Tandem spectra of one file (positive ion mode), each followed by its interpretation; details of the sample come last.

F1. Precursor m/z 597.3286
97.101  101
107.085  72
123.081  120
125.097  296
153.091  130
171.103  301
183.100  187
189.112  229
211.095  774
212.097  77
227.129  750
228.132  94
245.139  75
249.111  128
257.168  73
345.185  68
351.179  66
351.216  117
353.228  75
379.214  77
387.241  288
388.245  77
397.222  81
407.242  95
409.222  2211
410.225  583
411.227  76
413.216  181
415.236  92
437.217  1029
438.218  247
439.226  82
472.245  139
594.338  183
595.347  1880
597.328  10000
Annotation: Tentative composition C29H50NaO11+. Elutes at 377 s.
Peak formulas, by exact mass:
  97.101 C7H13+
  123.081 C8H11O+
  125.097 C8H13O+
  153.091 C9H13O2+
  171.103 C9H15O3+
  189.112 C9H17O4+
  227.129 C12H19O4+
  437.217 C21H34NaO8+
  597.328 C29H50NaO11+ (precursor)

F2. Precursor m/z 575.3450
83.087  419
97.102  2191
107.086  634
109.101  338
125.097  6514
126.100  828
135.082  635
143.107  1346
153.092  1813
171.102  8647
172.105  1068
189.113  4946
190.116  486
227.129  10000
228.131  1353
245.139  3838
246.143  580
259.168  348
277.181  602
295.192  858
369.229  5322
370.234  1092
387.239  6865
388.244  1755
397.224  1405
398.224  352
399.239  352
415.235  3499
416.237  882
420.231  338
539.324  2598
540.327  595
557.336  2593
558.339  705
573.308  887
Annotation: Tentative composition C29H51O11+. Elutes at 377 s.
Peak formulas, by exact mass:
  83.087 C6H11+
  97.102 C7H13+
  107.086 C8H11+
  125.097 C8H13O+
  135.082 C9H11O+
  143.107 C8H15O2+
  153.092 C9H13O2+
  171.102 C9H15O3+
  189.113 C9H17O4+
  227.129 C12H19O4+
  245.139 C12H21O5+
  277.181 C17H25O3+
  295.192 C17H27O4+
  369.229 C20H33O6+
  387.239 C20H35O7+
  397.224 C21H33O7+
  415.235 C21H35O8+
  539.324 C29H47O9+ (loss of 2 H2O)
  557.336 C29H49O10+ (loss of H2O)

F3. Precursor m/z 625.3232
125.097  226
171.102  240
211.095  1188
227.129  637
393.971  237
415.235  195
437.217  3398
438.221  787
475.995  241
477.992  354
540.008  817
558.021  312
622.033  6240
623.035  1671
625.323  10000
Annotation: Ion formula C30H50NaO12+; adduct and structure open. Elutes at 383 s.

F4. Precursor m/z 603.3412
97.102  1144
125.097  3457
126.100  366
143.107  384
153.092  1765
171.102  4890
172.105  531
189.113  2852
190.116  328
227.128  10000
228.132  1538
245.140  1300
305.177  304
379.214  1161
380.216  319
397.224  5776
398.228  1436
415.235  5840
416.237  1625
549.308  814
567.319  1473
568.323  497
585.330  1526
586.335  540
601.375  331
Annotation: Tentative composition C30H51O12+. Elutes at 383 s.
Peak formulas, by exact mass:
  97.102 C7H13+
  125.097 C8H13O+
  153.092 C9H13O2+
  171.102 C9H15O3+
  189.113 C9H17O4+
  227.128 C12H19O4+
  245.140 C12H21O5+
  379.214 C21H31O6+
  397.224 C21H33O7+
  415.235 C21H35O8+
  549.308 C30H45O9+ (loss of 3 H2O)
  567.319 C30H47O10+ (loss of 2 H2O)
  585.330 C30H49O11+ (loss of H2O)

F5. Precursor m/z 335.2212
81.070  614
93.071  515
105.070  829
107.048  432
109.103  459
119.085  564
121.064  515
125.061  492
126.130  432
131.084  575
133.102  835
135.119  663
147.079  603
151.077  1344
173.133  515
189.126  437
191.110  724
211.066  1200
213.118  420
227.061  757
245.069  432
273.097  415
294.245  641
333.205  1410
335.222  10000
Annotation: Tentative composition C20H31O4+. This scan alone may not settle the call. Confidence 0.78. Elutes at 386 s.
Peak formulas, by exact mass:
  81.070 C6H9+
  93.071 C7H9+
  105.070 C8H9+
  107.048 C7H7O+
  109.103 C8H13+
  119.085 C9H11+
  121.064 C8H9O+
  125.061 C7H9O2+
  133.102 C10H13+
  135.119 C10H15+
  147.079 C10H11O+
  151.077 C9H11O2+
  173.133 C13H17+
  189.126 C13H17O+
  335.222 C20H31O4+ (precursor)

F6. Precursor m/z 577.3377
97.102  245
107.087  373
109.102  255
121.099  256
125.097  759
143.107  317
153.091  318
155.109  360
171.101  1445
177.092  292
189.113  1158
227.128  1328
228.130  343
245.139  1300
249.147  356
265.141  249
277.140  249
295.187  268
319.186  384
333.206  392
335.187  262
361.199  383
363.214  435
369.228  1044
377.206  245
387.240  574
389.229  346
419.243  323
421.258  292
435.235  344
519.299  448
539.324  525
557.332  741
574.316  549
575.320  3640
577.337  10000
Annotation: Neutral losses: HF to 557.332. Low-mass fragments fit 155.109 C9H15O2+, 109.102 C8H13+, 107.087 C8H11+, 97.102 C7H13+. Formula candidates: C32H49O9+, score 0.39; C30H50NaO9+, score 0.09. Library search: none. Elutes at 387 s.

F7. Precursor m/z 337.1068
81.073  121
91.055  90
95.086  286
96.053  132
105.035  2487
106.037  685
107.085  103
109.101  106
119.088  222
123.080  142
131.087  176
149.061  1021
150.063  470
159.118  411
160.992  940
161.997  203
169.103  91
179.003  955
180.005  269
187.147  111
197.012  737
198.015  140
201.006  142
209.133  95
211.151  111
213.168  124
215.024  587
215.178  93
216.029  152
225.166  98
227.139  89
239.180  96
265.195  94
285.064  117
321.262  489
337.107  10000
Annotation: Likely Diethylene glycol dibenzoate, O=C(OCCOCCOC(=O)c1ccccc1)c1ccccc1 (C18H18O5, [M+Na]+). Elutes at 396 s.

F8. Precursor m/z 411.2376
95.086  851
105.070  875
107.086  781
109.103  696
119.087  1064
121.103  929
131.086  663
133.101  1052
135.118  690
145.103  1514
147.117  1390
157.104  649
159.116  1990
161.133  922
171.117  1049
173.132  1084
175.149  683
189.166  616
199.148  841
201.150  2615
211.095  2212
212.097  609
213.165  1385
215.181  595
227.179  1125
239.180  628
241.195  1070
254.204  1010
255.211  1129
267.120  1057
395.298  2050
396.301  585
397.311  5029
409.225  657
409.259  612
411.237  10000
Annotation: Ion formula C20H36NaO7+; adduct and structure open. Class: Glycerolipids. This scan alone may not settle the call. Confidence 0.98. Elutes at 399 s.
Peak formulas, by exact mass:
  95.086 C7H11+
  105.070 C8H9+
  107.086 C8H11+
  109.103 C8H13+
  119.087 C9H11+
  121.103 C9H13+
  131.086 C10H11+
  133.101 C10H13+
  135.118 C10H15+
  145.103 C11H13+
  157.104 C12H13+
  161.133 C12H17+
  171.117 C13H15+
  175.149 C13H19+
  189.166 C14H21+
  201.150 C11H21O3+
  213.165 C16H21+
  215.181 C16H23+
  239.180 C18H23+
  267.120 C12H20NaO5+
  411.237 C20H36NaO7+ (precursor)

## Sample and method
Organism: Homo sapiens
Instrument: maXis
Preparation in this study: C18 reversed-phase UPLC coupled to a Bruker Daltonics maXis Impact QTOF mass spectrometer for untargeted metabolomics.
Method: C18 RP-UPLC, Bruker maXis Impact
Data set: ONR Fecal match - ONR Plasma match
